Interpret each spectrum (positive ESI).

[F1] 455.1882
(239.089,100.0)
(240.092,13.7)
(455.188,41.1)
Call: Tentative composition C20H32NaO10+. This ion alone may not settle the call. (p = 0.87). RT 2.4 min.

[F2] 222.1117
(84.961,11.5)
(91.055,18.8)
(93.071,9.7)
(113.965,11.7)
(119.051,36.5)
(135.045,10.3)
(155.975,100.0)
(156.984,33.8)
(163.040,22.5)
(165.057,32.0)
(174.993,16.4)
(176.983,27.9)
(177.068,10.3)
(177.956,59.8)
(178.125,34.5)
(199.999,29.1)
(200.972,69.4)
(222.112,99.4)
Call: Composition C12H16NO3+; not identified further. Some main peaks are unassigned, so the spectrum may be mixed. RT 2.5 min.

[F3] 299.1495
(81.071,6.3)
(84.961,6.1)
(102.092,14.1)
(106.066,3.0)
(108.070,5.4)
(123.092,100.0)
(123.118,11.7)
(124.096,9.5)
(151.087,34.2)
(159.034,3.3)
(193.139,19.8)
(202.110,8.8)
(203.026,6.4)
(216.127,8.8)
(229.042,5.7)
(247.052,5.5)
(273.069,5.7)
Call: Tentative composition C13H24NaO6+. This ion alone may not settle the call. Some main peaks are unassigned, so the spectrum may be mixed. RT 2.5 min.

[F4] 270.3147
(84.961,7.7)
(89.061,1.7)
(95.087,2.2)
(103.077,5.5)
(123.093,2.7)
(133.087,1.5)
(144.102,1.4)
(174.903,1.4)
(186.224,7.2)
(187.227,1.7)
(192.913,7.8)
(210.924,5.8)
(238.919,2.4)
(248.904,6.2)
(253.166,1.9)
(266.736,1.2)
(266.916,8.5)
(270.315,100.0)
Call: Tentative composition C18H40N+. A better scan would help confirm this. RT 2.5 min.

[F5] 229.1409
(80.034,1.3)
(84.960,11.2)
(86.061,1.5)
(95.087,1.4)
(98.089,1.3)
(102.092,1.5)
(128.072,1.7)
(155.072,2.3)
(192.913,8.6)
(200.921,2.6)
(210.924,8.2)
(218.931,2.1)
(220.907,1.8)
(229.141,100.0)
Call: Reads as inorganic or metal-containing ion. (p = 0.80). RT 2.5 min.

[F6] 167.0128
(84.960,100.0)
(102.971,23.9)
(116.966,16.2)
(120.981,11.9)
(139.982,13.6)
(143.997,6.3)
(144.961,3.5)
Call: Reads as inorganic or metal-containing ion. (p = 0.80). RT 2.5 min.

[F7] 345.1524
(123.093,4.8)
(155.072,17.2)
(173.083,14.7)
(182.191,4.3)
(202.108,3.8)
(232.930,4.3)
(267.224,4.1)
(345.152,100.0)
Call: Tentative composition C14H26NaO8+. A better scan would help confirm this. (p = 0.80). RT 2.5 min.
Peaks: 155.072 C8H11O3+; 173.083 C8H13O4+; 345.152 C14H26NaO8+ (precursor)

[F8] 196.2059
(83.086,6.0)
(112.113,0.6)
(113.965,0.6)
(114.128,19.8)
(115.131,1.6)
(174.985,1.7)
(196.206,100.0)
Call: Likely N,N-Dicyclohexylmethylamine, CN(C1CCCCC1)C1CCCCC1 (C13H25N, [M+H]+). (p = 0.88). RT 2.5 min.
Ranked candidates for C13H25N [M+H]+: N,N-Dicyclohexylmethylamine, CN(C1CCCCC1)C1CCCCC1 0.88; N-hept-6-enylcyclohexanamine, C=CCCCCCNC1CCCCC1 0.05; not listed 0.07
Peaks: 83.086 C6H11+; 114.128 C7H16N+ (loss of C6H10); 196.206 C13H26N+ (precursor)

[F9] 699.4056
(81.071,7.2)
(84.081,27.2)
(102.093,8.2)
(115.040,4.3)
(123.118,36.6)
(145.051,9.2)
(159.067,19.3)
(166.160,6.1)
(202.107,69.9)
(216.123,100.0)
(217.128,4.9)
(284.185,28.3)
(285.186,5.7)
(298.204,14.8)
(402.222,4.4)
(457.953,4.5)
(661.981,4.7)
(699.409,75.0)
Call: Fragments with one fitting formula: 166.160 C11H20N+, 123.118 C9H15+, 84.081 C5H10N+, 81.071 C6H9+. Possible markers: 84.081 (lysine or pipecolate immonium). RT 2.5 min.

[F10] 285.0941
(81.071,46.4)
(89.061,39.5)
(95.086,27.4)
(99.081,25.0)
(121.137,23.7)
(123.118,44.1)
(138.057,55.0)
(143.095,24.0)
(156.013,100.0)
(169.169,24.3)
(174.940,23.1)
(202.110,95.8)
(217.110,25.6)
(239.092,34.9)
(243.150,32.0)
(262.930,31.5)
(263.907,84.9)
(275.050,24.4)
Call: Tentative composition C11H18NaO7+. This ion alone may not settle the call. RT 2.6 min.

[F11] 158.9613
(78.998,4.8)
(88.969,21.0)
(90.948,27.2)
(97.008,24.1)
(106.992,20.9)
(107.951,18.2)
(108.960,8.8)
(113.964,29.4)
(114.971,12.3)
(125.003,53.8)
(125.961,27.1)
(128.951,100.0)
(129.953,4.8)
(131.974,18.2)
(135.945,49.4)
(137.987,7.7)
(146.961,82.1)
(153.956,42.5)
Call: Reads as inorganic or metal-containing ion. (p = 0.80). RT 2.6 min.

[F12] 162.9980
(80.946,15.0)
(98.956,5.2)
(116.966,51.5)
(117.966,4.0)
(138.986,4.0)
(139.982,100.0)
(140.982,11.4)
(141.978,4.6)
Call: Reads as inorganic or metal-containing ion. (p = 0.80). RT 2.6 min.

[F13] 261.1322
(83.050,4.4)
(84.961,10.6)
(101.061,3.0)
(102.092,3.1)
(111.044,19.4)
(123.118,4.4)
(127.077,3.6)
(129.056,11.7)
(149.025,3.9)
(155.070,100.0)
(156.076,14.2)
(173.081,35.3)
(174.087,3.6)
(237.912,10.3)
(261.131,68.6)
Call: Likely magnesium adduct ion: MgC12H19N3O2+. (p = 0.65). RT 2.6 min.

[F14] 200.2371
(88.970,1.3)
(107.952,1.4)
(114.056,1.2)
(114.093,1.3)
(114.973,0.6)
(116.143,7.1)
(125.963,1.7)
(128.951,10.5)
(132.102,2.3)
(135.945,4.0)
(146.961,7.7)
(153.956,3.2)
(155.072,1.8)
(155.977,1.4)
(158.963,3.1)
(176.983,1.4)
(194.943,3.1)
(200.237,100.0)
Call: Tentative composition C13H30N+. RT 2.6 min.

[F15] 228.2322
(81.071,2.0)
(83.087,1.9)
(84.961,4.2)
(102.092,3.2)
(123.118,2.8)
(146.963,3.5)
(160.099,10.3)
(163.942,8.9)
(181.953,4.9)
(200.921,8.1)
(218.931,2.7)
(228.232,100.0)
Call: Reads as inorganic or metal-containing ion. (p = 0.80). RT 2.6 min.

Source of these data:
Species: Homo sapiens
Instrument: Q Exactive
Preparation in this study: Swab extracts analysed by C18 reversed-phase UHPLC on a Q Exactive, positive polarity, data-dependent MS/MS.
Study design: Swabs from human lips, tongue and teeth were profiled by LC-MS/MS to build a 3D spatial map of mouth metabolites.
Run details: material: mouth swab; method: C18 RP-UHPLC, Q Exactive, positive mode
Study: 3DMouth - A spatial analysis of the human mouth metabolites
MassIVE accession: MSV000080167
